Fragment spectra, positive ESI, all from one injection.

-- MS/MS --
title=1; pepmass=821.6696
(168.0787, 0.060) = C5H15NO3P+ | (184.0743, 1.000) = C5H15NO4P+ | (185.0712, 0.174) = C11H9N2O+ | (261.0275, 0.067) | (313.2777, 0.067)
(416.7647, 0.060) | (493.2668, 0.048) | (614.5944, 0.087) | (618.3077, 0.082) | (638.5918, 0.058) = C43H76NO2+ (C2H18NO6P lost)
(651.8750, 0.076) | (666.2935, 0.071) | (817.5949, 0.062) | (818.6028, 0.115) | (818.7238, 0.049)
(819.6880, 0.058) | (821.6776, 0.229) = C45H94N2O8P+ precursor
ID: Tentatively the lipid PC 37:0 (C45H90NO8P, [M+NH4]+). (p = 0.53). Observed at 8.9 min.

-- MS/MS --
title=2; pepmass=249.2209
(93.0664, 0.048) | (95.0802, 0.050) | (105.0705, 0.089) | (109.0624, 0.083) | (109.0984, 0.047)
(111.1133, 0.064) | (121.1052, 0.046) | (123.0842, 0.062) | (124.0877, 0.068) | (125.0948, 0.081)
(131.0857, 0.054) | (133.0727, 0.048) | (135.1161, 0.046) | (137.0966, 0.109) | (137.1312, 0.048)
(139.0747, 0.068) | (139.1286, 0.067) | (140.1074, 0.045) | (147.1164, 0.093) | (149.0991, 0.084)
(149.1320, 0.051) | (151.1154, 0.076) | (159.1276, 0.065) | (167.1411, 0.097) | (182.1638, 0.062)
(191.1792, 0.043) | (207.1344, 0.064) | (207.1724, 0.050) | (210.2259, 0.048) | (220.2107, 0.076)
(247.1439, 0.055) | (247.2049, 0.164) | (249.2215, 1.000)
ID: Ion formula probably C17H29O+. Observed at 9.0 min.

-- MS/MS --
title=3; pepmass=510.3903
(104.1068, 0.052) = C5H14NO+ | (111.1208, 0.042) | (153.1280, 0.060) = C10H17O+ | (223.2067, 1.000) = C15H27O+ | (224.2092, 0.182)
(287.1987, 0.043) | (289.2151, 0.042) | (290.2146, 0.061) | (292.2605, 0.057) | (425.3016, 0.081) = C21H46O6P+ (C5H11N lost)
(507.3255, 0.057) | (508.3304, 0.054) | (510.3913, 0.172) = C26H57NO6P+ precursor
ID: Ion formula probably C26H57NO6P+. A better scan would help confirm this. (p = 0.88). Observed at 8.4 min.

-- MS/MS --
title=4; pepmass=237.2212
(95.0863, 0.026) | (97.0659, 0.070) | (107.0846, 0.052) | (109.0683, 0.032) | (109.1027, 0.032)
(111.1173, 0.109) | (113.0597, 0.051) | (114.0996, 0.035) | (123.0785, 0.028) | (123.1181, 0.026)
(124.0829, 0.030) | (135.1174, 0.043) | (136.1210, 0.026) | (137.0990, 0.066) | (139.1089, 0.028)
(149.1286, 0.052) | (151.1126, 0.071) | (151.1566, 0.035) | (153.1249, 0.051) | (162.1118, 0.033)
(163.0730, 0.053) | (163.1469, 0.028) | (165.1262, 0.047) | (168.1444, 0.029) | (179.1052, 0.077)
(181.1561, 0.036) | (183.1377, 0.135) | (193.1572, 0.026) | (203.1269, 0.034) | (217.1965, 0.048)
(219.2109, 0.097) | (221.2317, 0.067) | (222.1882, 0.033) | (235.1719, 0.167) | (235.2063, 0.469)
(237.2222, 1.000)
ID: Composition C16H29O+; not identified further. Observed at 8.7 min.

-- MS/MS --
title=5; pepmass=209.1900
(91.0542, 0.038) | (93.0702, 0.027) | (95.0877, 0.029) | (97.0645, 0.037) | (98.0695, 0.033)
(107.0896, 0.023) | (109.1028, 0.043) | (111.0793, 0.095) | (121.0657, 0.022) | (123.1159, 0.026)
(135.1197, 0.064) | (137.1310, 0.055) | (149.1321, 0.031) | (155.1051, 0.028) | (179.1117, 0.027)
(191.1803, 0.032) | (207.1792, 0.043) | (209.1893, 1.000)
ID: Composition C14H25O+; not identified further. Observed at 8.4 min.

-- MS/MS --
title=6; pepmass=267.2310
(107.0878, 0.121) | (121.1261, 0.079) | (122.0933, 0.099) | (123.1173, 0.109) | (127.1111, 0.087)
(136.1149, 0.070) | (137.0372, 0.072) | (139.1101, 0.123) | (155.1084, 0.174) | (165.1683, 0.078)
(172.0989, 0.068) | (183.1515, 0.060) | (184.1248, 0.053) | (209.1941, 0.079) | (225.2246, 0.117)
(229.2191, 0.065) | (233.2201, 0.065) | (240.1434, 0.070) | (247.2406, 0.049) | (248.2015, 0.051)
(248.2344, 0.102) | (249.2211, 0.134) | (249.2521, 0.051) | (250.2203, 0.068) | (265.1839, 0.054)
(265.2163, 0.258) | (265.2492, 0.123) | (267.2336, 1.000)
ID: Ion formula probably C17H31O2+. Observed at 9.0 min.

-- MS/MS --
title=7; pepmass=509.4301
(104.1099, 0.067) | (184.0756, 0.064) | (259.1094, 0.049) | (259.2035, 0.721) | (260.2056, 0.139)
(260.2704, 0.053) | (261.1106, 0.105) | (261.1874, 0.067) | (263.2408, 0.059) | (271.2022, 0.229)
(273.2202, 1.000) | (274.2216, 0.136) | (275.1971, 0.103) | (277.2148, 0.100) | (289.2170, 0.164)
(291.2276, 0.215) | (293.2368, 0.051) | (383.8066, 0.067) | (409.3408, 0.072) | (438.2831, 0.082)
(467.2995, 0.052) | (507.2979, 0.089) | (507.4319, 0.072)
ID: Formula candidates: C30H57N2O4+, score 0.50. Observed at 9.1 min.

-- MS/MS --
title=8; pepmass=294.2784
(97.0645, 0.058) = C6H9O+ (C13H27N lost) | (111.0797, 0.078) = C7H11O+ (C12H25N lost) | (122.0944, 0.078) | (126.0924, 0.055) = C7H12NO+ (C12H24 lost) | (150.1459, 0.042)
(162.0625, 0.053) | (175.1471, 0.052) | (237.2216, 1.000) = C16H29O+ (C3H7N lost) | (238.2255, 0.118) | (262.2511, 0.077)
(265.2083, 0.089) | (265.7037, 0.041) | (278.1732, 0.040) | (292.2712, 0.045) | (294.2797, 0.575) = C19H36NO+ precursor
ID: Ion formula probably C19H36NO+. (p = 0.61). Observed at 9.1 min.

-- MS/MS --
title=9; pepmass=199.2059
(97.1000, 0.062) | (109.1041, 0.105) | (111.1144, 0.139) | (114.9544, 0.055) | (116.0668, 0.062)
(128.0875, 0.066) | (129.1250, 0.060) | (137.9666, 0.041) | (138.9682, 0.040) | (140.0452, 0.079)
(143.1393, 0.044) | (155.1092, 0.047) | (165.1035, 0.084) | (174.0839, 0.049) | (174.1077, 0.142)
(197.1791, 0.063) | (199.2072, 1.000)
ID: Ion formula probably C13H27O+. A better scan would help confirm this. Observed at 8.9 min.

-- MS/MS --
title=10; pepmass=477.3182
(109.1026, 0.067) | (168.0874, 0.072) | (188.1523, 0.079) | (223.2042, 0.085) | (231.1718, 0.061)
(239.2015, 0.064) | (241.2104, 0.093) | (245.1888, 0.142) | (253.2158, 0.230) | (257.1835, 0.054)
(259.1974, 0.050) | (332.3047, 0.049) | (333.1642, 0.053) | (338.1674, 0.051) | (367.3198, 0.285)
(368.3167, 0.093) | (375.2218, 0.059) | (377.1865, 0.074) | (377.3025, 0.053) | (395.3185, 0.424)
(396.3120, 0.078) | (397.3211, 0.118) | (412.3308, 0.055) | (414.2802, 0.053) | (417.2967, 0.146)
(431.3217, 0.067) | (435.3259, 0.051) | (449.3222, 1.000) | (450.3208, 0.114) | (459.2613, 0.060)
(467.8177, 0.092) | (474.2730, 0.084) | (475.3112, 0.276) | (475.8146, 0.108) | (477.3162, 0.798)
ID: Precursor loses CO to 449.3222, C2H4O2 to 417.2967. By mass alone: 109.1026 C8H13+. Observed at 8.6 min.

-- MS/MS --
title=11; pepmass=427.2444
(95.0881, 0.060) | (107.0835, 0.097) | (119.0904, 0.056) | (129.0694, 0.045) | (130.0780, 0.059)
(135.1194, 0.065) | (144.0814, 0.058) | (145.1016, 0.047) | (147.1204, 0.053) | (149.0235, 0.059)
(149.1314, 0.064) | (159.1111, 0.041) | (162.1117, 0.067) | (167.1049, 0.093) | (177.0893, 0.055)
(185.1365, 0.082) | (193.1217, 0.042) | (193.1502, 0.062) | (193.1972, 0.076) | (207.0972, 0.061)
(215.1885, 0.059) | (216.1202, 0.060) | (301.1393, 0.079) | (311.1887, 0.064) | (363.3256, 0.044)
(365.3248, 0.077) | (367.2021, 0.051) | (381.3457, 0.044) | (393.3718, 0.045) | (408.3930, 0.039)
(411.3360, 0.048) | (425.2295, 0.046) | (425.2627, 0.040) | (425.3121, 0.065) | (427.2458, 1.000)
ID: Ion formula probably C24H36NaO5+. A better scan would help confirm this. Observed at 9.0 min.

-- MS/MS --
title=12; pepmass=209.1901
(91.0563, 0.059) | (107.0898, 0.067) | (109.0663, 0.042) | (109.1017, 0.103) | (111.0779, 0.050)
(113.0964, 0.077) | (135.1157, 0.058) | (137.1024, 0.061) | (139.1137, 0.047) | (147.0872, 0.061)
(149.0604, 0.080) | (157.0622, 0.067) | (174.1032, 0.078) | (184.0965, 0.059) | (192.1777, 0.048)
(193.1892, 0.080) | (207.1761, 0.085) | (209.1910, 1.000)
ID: Ion formula probably C14H25O+. Observed at 9.0 min.

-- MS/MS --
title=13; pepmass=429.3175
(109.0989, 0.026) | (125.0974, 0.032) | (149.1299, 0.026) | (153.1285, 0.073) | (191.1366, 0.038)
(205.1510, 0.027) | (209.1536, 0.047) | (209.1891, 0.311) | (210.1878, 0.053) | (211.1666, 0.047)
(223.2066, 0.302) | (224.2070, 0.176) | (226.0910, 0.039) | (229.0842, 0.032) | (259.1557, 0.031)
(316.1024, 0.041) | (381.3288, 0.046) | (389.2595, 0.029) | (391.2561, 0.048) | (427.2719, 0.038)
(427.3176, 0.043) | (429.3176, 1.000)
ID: By mass alone: 153.1285 C10H17O+, 125.0974 C8H13O+. Observed at 8.4 min.

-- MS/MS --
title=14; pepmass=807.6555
(85.0570, 0.058) | (125.0068, 0.067) | (150.0648, 0.042) | (168.0778, 0.301) = C5H15NO3P+ | (169.0843, 0.080)
(184.0734, 1.000) = C5H15NO4P+ | (184.1720, 0.070) | (185.0757, 0.113) | (207.1232, 0.062) = C9H19O5+ | (307.2545, 0.043)
(497.2737, 0.072) | (519.2984, 0.072) | (589.4005, 0.042) | (791.3345, 0.044) | (805.4705, 0.046)
(805.5711, 0.058) | (805.6784, 0.173) | (807.6670, 0.199) = C44H92N2O8P+ precursor
ID: Composition C44H92N2O8P+; not identified further. A better scan would help confirm this. (p = 0.98). Observed at 8.9 min.

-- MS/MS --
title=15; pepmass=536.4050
(68.8834, 0.059) | (104.1066, 0.151) = C5H14NO+ | (105.1059, 0.047) | (124.9987, 0.110) = C2H6O4P+ | (166.0637, 0.048) = C5H13NO3P+
(168.0764, 0.076) | (184.0744, 0.209) = C5H15NO4P+ | (199.1044, 0.059) | (223.2061, 0.088) = C15H27O+ | (248.1887, 0.059)
(251.0837, 0.048) | (251.1275, 0.044) | (261.1526, 0.054) | (293.2480, 0.092) = C19H33O2+ | (294.2733, 0.048)
(303.2257, 0.043) | (311.2563, 0.399) = C19H35O3+ | (312.2583, 0.160) | (337.1027, 0.044) | (360.2644, 0.056) = C19H39NO3P+ (C9H20O3 lost)
(367.2398, 0.061) | (367.3174, 0.039) | (370.2836, 0.057) | (405.2712, 0.059) | (419.3054, 0.058)
(441.3198, 0.055) | (460.3423, 0.055) | (497.3236, 0.044) | (498.3121, 0.068) | (536.4073, 1.000) = C28H59NO6P+ precursor
ID: Tentatively the lipid LPC O-20:1 (C28H58NO6P, [M+H]+). A better scan would help confirm this. (p = 0.69). Observed at 8.6 min.

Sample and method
Organism: Tunicata
Acquired on: Bruker Maxis qTOF
Preparation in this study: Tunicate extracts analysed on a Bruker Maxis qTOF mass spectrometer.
Setting: South Africa marine collection
Method: Bruker Maxis qTOF
Material: tunicate extract
Data set: South African Tunicate Collection
